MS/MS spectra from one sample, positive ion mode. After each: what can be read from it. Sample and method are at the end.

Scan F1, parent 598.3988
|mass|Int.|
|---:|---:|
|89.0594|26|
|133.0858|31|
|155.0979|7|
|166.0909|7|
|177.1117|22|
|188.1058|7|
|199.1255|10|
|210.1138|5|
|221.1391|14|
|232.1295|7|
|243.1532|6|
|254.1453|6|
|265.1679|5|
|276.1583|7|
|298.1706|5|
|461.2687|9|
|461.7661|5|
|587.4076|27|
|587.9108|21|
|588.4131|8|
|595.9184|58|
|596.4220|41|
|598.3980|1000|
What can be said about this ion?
Low-mass fragments fit 133.0858 C6H13O3+, 89.0594 C4H9O2+. Possible markers: 133.0858 (polyethylene glycol unit), 89.0594 (polyethylene glycol unit). Retention time: 482 s.

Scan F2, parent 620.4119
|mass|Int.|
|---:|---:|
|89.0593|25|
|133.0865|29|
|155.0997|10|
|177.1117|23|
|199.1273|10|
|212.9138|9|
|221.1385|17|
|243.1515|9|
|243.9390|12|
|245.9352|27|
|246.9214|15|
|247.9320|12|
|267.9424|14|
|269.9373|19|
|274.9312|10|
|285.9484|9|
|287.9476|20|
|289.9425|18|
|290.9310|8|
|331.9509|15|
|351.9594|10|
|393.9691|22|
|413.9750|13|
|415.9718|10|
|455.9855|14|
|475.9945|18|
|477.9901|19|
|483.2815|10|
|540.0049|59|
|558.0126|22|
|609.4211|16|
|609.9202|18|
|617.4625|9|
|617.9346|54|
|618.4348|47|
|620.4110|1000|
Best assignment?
Low-mass fragments fit 133.0865 C6H13O3+, 89.0593 C4H9O2+. Possible markers: 133.0865 (polyethylene glycol unit), 89.0593 (polyethylene glycol unit). Retention time: 481 s.

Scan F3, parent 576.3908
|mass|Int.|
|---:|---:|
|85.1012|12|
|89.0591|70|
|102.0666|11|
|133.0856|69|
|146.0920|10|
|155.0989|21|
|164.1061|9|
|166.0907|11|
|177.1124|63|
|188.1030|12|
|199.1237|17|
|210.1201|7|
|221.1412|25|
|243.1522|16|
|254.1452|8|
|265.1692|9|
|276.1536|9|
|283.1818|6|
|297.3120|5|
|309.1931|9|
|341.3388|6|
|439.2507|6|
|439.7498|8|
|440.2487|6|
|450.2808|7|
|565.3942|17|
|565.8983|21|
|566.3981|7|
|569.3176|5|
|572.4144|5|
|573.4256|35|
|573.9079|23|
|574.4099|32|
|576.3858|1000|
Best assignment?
Low-mass fragments fit 146.0920 C5H12N3O2+, 133.0856 C6H13O3+, 89.0591 C4H9O2+, 85.1012 C6H13+. Possible markers: 133.0856 (polyethylene glycol unit), 89.0591 (polyethylene glycol unit). Retention time: 481 s.
